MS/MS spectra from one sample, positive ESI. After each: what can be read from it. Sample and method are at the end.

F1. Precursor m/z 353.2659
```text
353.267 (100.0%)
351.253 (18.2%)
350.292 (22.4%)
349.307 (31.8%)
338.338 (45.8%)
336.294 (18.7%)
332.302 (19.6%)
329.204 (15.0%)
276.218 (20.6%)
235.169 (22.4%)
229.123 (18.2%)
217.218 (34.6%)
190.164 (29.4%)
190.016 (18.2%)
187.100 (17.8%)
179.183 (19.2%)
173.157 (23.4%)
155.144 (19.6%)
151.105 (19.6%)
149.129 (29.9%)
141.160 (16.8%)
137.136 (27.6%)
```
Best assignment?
Composition C19H38NaO4+; not identified further. This ion alone may not settle the call. Much of the strong signal is not assigned to this ion. Retention 439 s.

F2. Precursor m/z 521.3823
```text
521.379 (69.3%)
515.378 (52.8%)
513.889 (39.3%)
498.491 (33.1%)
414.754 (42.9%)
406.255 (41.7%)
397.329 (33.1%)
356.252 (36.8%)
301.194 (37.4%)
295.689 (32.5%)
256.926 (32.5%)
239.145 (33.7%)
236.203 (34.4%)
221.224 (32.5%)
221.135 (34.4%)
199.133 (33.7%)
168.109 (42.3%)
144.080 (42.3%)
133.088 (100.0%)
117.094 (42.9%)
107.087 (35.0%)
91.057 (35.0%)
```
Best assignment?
Fragments with one fitting formula: 107.087 C8H11+. Retention 440 s.

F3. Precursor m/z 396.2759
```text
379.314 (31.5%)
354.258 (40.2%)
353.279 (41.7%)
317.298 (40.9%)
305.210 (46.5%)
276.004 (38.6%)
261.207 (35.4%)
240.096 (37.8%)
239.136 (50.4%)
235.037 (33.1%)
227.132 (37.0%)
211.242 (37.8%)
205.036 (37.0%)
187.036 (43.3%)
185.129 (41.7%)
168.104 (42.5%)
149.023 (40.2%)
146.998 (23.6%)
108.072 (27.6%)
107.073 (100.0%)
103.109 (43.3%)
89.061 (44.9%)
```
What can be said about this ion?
Ion formula probably C22H38NO5+. Much of the strong signal is not assigned to this ion. Retention 440 s.

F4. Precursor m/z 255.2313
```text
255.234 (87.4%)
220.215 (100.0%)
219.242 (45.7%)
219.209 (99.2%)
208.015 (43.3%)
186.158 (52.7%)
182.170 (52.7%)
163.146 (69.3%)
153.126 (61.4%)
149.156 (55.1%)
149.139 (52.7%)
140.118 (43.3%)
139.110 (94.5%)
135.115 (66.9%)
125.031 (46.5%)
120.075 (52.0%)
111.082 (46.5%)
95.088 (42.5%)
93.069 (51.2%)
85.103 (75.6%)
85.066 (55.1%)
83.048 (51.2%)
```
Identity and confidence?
Losses from the precursor: 2 H2O to 219.209. Retention 441 s.

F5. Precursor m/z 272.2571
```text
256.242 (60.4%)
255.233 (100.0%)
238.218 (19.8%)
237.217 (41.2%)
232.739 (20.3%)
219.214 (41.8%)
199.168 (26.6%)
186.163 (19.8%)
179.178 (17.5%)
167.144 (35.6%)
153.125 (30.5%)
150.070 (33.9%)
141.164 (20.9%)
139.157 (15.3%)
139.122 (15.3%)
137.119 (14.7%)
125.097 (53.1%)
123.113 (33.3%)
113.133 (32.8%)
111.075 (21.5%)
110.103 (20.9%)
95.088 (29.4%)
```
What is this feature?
Ion formula probably C16H34NO2+. Retention 442 s.

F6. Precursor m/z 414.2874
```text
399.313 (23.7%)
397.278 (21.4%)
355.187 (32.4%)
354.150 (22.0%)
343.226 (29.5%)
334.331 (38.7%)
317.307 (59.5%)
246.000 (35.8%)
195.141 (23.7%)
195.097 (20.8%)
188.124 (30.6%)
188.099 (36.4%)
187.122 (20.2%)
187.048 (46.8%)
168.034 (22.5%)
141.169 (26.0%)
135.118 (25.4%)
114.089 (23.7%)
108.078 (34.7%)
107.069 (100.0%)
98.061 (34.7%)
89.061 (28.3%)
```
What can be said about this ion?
Losses from the precursor: SO3 to 334.331. Fragments with one fitting formula: 135.118 C10H15+, 107.069 C4H11O3+, 89.061 C4H9O2+. Often a marker: 89.061 (polyethylene glycol unit); isomers are possible. Retention 443 s.

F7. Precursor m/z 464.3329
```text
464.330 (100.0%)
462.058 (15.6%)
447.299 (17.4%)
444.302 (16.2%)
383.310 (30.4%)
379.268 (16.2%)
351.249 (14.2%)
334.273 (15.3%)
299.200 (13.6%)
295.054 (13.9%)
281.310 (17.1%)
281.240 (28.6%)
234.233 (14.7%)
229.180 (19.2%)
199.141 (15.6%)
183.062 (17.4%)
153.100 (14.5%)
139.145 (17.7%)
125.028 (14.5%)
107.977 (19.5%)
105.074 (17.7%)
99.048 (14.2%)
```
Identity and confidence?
Composition C25H47NNaO5+; not identified further. This ion alone may not settle the call. Retention 443 s.

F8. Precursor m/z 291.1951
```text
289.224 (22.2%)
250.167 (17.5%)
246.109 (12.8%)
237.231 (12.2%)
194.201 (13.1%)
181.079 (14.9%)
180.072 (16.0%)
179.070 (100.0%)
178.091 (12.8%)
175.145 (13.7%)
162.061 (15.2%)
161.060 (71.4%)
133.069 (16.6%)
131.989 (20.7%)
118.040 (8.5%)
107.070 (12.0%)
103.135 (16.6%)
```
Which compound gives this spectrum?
[M+H]+ of C18H26O3; a weak lead is Octinoxate, CCCCC(CC)COC(=O)C=Cc1ccc(OC)cc1 or something close to it. Much of the strong signal is not assigned to this ion. Retention 445 s.

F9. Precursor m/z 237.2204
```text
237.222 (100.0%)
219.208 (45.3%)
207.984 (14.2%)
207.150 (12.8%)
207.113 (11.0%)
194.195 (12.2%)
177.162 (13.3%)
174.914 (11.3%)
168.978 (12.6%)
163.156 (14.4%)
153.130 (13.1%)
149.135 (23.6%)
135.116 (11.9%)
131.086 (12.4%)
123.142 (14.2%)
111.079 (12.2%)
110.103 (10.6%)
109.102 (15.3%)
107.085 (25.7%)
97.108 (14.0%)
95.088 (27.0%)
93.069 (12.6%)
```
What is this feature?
Composition C16H29O+; not identified further. Retention 445 s.

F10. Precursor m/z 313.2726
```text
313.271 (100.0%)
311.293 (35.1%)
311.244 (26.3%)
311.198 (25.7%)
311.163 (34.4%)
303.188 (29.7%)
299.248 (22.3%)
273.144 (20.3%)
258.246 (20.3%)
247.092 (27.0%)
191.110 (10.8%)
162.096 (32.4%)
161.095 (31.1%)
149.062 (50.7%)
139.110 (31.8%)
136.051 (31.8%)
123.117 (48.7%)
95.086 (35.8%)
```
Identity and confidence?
Ion formula probably C19H37O3+. A better scan would help confirm this. Much of the strong signal is not assigned to this ion. Retention 447 s.

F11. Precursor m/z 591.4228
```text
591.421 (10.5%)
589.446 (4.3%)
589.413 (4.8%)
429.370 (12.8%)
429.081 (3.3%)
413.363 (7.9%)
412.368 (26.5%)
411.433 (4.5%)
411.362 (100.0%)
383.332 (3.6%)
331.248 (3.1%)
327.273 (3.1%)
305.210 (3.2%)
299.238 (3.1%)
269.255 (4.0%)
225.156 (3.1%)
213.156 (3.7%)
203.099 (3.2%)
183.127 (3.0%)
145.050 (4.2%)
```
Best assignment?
[M+H]+ of C35H58O7; a weak lead is CCC(CCC(C)C1CCC2C3C(=O)C=C4CC(OC5OC(CO)C(O)C(O)C5O)CCC4(C)C3CCC12C)C(C)C or something close to it. Likely class: Steroids and steroid derivatives. Retention 448 s.
Annotated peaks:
145.050 C6H9O4+
411.362 C29H47O+
413.363 C25H49O4+
429.370 C29H49O2+
591.421 C35H59O7+ (precursor)
Ranked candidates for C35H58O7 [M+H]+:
CCC(CCC(C)C1CCC2C3C(=O)C=C4CC(OC5OC(CO)C(O)C(O)C5O)CCC4(C)C3CCC12C)C(C)C: 0.56
not listed: 0.44

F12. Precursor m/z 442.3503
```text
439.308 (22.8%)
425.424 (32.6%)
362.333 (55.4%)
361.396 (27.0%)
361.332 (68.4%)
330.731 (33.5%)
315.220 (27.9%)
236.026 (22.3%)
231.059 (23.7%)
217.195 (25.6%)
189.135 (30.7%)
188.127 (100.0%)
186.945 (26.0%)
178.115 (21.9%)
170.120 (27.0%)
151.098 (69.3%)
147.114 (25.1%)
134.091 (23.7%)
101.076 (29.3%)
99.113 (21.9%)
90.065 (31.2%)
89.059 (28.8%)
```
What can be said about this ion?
Fragments with one fitting formula: 89.059 C4H9O2+. Often a marker: 89.059 (polyethylene glycol unit); isomers are possible. Retention 448 s.

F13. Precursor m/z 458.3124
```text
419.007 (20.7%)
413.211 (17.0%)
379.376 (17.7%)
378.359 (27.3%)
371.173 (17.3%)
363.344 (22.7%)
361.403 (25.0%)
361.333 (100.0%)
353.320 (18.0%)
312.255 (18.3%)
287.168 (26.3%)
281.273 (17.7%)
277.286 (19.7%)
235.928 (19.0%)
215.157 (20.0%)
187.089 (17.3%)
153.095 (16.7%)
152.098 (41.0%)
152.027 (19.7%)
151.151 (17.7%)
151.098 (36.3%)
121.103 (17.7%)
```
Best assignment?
Losses from the precursor: C6H10O4 to 312.255. Retention 450 s.

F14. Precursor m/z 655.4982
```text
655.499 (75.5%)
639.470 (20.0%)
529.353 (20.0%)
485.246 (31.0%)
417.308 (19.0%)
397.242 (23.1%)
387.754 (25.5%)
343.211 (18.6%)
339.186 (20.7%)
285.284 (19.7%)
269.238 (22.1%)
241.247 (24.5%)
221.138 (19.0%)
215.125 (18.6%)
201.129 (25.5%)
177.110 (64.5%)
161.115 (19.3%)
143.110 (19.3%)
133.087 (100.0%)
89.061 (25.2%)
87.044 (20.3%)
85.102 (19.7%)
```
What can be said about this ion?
Ion C34H71O11+, likely [M+H]+ of C34H70O11; structure open. Retention 450 s.

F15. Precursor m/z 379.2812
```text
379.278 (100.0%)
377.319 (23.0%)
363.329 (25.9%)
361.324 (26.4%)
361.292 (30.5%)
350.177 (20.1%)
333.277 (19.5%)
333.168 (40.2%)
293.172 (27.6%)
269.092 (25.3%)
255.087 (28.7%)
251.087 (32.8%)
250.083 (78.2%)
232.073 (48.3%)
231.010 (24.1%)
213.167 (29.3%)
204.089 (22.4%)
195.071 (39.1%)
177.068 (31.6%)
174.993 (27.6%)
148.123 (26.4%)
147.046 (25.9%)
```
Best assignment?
Composition C21H40NaO4+; not identified further. This ion alone may not settle the call. Much of the strong signal is not assigned to this ion. Retention 451 s.

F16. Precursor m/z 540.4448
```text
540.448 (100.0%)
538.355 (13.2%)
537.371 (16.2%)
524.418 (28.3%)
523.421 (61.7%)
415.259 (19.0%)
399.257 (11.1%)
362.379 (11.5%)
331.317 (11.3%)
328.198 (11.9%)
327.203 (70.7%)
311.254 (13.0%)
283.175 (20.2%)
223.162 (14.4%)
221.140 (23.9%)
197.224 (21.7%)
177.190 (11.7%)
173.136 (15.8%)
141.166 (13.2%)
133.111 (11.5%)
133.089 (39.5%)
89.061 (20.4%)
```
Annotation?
Ion formula probably C28H62NO8+. A better scan would help confirm this. Retention 451 s.
Annotated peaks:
283.175 C12H27O7+
327.203 C14H31O8+
328.198 C13H30NO8+
362.379 C25H48N+
523.421 C28H59O8+ loss of NH3
524.418 C27H58NO8+ loss of CH4
540.448 C28H62NO8+ (precursor)

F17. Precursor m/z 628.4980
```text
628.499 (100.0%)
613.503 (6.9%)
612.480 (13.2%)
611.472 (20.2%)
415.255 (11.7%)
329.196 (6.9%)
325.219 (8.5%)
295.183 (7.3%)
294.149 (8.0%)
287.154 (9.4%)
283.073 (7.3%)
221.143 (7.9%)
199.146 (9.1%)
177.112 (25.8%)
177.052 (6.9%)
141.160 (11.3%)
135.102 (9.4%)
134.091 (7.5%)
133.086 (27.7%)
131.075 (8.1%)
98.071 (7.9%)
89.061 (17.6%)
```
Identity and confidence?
Ion formula probably C32H70NO10+. Retention 452 s.

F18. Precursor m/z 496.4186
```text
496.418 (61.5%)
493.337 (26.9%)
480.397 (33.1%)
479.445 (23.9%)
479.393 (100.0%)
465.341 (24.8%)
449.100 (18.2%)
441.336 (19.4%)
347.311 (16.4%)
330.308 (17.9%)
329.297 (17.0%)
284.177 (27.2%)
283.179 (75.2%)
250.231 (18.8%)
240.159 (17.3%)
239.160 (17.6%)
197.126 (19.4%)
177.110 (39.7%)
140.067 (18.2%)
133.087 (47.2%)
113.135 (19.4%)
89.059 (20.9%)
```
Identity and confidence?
Ion formula probably C26H58NO7+. Much of the strong signal is not assigned to this ion. Retention 453 s.

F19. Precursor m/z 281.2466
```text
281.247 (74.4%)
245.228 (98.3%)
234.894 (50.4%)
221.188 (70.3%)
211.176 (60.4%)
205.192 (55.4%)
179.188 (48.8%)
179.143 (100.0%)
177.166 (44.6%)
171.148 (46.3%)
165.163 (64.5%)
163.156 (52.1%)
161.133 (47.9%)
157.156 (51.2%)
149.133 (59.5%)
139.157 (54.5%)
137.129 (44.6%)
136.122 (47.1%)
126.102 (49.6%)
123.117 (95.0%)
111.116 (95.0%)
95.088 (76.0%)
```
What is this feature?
Ion formula probably C18H33O2+. Much of the strong signal is not assigned to this ion. Retention 454 s.

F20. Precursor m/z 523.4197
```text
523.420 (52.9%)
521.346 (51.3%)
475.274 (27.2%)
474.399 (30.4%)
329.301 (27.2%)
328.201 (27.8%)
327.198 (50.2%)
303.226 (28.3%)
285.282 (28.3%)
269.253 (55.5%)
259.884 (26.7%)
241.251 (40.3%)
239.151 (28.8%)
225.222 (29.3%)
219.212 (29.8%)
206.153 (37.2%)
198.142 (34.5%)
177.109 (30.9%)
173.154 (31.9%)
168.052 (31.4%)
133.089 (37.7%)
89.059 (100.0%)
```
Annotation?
Ion formula probably C28H59O8+. Much of the strong signal is not assigned to this ion. Retention 454 s.

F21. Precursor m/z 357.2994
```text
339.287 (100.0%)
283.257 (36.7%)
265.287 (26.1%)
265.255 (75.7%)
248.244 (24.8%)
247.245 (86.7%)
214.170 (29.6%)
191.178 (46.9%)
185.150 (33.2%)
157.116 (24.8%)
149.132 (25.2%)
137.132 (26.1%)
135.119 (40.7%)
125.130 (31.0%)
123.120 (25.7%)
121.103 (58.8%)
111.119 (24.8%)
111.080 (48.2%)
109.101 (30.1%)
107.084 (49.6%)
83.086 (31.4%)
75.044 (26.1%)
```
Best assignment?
Ion C21H41O4+, likely [M+H]+ of C21H40O4; structure open. Much of the strong signal is not assigned to this ion. Retention 455 s.

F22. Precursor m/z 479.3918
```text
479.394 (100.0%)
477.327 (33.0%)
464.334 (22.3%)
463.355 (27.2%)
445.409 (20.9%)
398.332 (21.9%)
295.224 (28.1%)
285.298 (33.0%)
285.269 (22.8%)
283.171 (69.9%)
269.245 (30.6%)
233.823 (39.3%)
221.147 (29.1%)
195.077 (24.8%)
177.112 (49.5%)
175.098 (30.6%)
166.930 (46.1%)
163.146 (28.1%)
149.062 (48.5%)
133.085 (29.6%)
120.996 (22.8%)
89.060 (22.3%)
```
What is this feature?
Ion formula probably C26H55O7+. A better scan would help confirm this. Much of the strong signal is not assigned to this ion. Retention 455 s.

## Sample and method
Source: Homo sapiens
Instrument: maXis
Treatment: common beauty products applied
Clinical group: healthy
Material: skin swab, Face
Method: C18 positive ESI, maXis Q-TOF
Time: week 6.5
Project: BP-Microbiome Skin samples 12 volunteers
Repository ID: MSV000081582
